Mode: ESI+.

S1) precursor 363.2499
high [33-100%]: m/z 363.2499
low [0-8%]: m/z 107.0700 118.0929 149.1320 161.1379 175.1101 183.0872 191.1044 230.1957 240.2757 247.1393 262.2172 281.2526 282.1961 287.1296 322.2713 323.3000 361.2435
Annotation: Tentative composition C22H35O4+. This scan alone may not settle the call. RT = 390 s

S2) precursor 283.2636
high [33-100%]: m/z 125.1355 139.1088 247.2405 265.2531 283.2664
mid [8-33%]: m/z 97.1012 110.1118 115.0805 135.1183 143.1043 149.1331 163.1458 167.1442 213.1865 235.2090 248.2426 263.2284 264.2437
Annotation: Composition C18H35O2+; not identified further. RT = 390 s

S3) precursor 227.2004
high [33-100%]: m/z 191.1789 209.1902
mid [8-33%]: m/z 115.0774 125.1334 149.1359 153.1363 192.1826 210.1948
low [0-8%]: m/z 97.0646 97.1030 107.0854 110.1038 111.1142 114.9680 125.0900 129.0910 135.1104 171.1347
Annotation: Ion C14H27O2+, likely [M+H]+ of C14H26O2; structure open. This scan alone may not settle the call. (p = 0.89). RT = 390 s.
Peak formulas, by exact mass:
209.1902 C14H25O+ loss of H2O
191.1789 C14H23+ loss of 2 H2O
129.0910 C7H13O2+ loss of C7H14
125.1334 C9H17+ loss of C5H10O2
107.0854 C8H11+ loss of C6H16O2
97.0646 C6H9O+ loss of C8H18O

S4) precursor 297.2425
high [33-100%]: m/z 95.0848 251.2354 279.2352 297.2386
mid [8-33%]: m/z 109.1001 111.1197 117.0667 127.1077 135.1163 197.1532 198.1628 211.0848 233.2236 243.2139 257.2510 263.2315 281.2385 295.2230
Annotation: Composition C18H33O3+; not identified further. RT = 390 s

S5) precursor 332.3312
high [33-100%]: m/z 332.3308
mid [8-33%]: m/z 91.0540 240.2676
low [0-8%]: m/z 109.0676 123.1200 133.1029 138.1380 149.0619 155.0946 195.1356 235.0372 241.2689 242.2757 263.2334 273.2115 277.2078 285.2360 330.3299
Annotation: Tentatively Benzyl-dimethyl-tetradecylammonium, CCCCCCCCCCCCCC[N+](C)(C)Cc1ccccc1 or a related isomer (C23H42N, [M]+). This scan alone may not settle the call. (p = 0.57). RT = 390 s.
Peak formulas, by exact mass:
332.3308 C23H42N+ (precursor)
240.2676 C16H34N+ loss of C7H8
91.0540 C7H7+
Ranked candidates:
Benzyl-dimethyl-tetradecylammonium, CCCCCCCCCCCCCC[N+](C)(C)Cc1ccccc1 as [M]+ (57%)
Piptamine(antibiotic), CCCCCCCCCCCCCCCN(C)Cc1ccccc1 as [M+H]+ (4%)
N-benzylhexadecan-1-amine, CCCCCCCCCCCCCCCCNCc1ccccc1 as [M+H]+ (3%)
none of these (36%)

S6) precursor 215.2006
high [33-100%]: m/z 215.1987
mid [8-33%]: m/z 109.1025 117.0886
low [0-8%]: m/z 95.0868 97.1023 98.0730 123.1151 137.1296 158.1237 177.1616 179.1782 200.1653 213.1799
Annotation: Composition C13H27O2+; not identified further. This scan alone may not settle the call. RT = 391 s

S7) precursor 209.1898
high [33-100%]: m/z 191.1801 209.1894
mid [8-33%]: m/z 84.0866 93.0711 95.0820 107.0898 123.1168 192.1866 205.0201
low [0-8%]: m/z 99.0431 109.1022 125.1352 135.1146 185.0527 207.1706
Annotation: Ion C14H25O+, likely [M+H]+ of C14H24O; structure open. RT = 392 s

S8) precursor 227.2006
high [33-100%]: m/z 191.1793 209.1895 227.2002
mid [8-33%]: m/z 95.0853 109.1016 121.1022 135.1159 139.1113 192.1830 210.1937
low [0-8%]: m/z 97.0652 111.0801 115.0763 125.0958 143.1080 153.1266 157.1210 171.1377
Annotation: Tentatively delta-Tetradecalactone, CCCCCCCCCC1CCCC(=O)O1 or a related isomer (C14H26O2, [M+H]+). (p = 0.51). RT = 392 s.
Peak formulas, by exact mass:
227.2002 C14H27O2+ (precursor)
209.1895 C14H25O+ loss of H2O
191.1793 C14H23+ loss of 2 H2O
171.1377 C10H19O2+ loss of C4H8
157.1210 C9H17O2+ loss of C5H10
153.1266 C10H17O+ loss of C4H10O
139.1113 C9H15O+ loss of C5H12O
125.0958 C8H13O+ loss of C6H14O
121.1022 C9H13+ loss of C5H14O2
115.0763 C6H11O2+ loss of C8H16
111.0801 C7H11O+ loss of C7H16O
109.1016 C8H13+ loss of C6H14O2
97.0652 C6H9O+ loss of C8H18O
95.0853 C7H11+ loss of C7H16O2
Ranked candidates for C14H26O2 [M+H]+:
delta-Tetradecalactone, CCCCCCCCCC1CCCC(=O)O1 (36%)
gamma-Tetradecalactone, CCCCCCCCCCC1CCC(=O)O1 (7%)
8-heptyloxocan-2-one, CCCCCCCC1CCCCCC(=O)O1 (4%)
none of these (53%)

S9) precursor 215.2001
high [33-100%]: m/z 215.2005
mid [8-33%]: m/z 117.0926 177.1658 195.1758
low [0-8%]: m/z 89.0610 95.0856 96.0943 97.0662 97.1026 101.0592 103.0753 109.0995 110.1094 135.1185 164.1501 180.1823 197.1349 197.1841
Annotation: Composition C13H27O2+; not identified further. This scan alone may not settle the call. RT = 392 s

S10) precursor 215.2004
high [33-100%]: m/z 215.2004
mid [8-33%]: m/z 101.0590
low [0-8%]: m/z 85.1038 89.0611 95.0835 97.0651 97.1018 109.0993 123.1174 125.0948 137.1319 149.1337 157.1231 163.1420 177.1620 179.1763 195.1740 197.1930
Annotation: Composition C13H27O2+; not identified further. RT = 394 s

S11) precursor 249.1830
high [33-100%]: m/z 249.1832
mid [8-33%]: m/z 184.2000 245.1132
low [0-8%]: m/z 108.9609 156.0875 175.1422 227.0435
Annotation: Tentative composition C14H26NaO2+. This scan alone may not settle the call. RT = 394 s

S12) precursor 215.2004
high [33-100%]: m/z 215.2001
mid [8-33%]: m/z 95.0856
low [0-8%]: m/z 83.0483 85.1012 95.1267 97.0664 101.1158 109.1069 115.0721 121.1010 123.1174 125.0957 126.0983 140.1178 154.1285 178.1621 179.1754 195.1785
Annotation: Ion C13H27O2+, likely [M+H]+ of C13H26O2; structure open. RT = 395 s

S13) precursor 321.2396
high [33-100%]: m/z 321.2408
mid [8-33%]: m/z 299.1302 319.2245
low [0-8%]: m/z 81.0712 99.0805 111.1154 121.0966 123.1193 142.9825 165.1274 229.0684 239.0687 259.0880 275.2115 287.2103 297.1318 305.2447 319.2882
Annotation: Tentative composition C20H33O3+. This scan alone may not settle the call. RT = 395 s

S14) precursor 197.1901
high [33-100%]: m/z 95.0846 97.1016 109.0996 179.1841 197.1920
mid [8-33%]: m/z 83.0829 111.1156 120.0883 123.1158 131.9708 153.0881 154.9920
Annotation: Composition C13H25O+; not identified further. This scan alone may not settle the call. Much of the strong signal is not assigned to this ion. RT = 395 s

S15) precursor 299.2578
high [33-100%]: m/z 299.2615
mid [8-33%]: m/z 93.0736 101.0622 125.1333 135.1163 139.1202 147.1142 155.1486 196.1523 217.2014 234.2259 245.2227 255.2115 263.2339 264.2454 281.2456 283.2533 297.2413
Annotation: Fragments with one fitting formula: 125.1333 C9H17+. No confident formula. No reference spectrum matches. RT = 396 s

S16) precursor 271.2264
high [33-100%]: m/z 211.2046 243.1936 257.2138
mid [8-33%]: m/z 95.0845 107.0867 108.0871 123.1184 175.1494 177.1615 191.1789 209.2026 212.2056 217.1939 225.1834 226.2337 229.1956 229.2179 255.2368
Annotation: Ion C16H31O3+, likely [M+H]+ of C16H30O3; structure open. (p = 0.78). RT = 397 s.
Peak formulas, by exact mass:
243.1936 C14H27O3+ loss of C2H4
225.1834 C14H25O2+ loss of C2H6O
217.1939 C16H25+ loss of 3 H2O
211.2046 C14H27O+ loss of C2H4O2
191.1789 C14H23+ loss of C2H8O3
95.0845 C7H11+ loss of C9H20O3
Ranked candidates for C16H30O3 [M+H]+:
ethyl 3-oxotetradecanoate, CCCCCCCCCCCC(=O)CC(=O)OCC (8%)
Malyngolide, CCCCCCCCCC1(CO)CCC(C)C(=O)O1 (7%)
ethyl 10-oxotetradecanoate, CCCCC(=O)CCCCCCCCC(=O)OCC (3%)
none of these (82%)

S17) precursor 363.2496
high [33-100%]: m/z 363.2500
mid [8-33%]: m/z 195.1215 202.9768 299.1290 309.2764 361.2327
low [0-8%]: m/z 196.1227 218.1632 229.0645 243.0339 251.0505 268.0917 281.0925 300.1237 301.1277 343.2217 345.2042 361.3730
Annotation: Tentative composition C20H36NaO4+. This scan alone may not settle the call. RT = 397 s

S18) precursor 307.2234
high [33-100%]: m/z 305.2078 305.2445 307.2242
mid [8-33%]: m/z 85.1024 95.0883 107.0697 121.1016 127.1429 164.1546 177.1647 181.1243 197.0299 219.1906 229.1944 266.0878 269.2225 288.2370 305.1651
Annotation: Tentative composition C19H31O3+. This scan alone may not settle the call. RT = 397 s

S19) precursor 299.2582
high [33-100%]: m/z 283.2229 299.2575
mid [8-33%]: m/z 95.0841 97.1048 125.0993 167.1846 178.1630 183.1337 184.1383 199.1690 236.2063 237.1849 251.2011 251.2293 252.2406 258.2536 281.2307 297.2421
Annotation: Tentative composition C18H35O3+. Much of the strong signal is not assigned to this ion. RT = 398 s

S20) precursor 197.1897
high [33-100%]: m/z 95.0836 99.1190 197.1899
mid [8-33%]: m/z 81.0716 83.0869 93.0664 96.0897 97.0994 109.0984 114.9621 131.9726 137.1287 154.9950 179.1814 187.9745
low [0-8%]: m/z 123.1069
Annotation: Composition C13H25O+; not identified further. This scan alone may not settle the call. Much of the strong signal is not assigned to this ion. RT = 401 s

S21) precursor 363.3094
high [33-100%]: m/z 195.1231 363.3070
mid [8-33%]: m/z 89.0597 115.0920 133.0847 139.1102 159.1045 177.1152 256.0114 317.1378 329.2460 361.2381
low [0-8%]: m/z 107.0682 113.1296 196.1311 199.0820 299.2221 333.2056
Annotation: [M+H]+ of C20H42O5; probably 3,6,9,12-Tetraoxatetracosan-1-ol, CCCCCCCCCCCCOCCOCCOCCOCCO or a near isomer. RT = 404 s

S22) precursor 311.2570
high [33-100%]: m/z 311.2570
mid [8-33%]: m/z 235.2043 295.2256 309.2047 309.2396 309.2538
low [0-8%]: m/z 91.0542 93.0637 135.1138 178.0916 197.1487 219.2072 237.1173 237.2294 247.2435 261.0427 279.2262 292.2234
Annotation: Ion C19H35O3+, likely [M+H]+ of C19H34O3; structure open. RT = 404 s

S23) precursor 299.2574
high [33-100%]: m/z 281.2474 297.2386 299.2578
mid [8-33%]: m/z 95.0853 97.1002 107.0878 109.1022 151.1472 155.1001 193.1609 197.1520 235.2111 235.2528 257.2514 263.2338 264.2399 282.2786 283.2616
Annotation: Composition C18H35O3+; not identified further. RT = 405 s

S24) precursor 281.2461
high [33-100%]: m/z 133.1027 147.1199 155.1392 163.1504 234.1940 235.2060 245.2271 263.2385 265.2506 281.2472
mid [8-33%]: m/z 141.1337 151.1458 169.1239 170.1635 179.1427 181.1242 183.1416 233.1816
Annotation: Tentative composition C18H33O2+. Much of the strong signal is not assigned to this ion. RT = 406 s

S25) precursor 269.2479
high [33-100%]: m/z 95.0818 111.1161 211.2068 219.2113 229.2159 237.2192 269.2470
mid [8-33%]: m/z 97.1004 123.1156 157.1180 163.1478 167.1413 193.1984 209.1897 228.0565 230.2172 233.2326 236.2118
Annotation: Tentative composition C17H33O2+. (p = 0.86). RT = 406 s.
Peak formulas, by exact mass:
269.2470 C17H33O2+ (precursor)
237.2192 C16H29O+ loss of CH4O
229.2159 C14H29O2+ loss of C3H4
219.2113 C16H27+ loss of CH6O2
211.2068 C14H27O+ loss of C3H6O
209.1897 C14H25O+ loss of C3H8O
123.1156 C9H15+ loss of C8H18O2
111.1161 C8H15+ loss of C9H18O2
97.1004 C7H13+ loss of C10H20O2

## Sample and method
Source: Homo sapiens
MS platform: maXis
Preparation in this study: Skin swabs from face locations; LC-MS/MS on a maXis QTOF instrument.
Run details: material: facial skin swab; time: day 14, 88 hours after use; treatment: Colgate facial cleanser
Dataset: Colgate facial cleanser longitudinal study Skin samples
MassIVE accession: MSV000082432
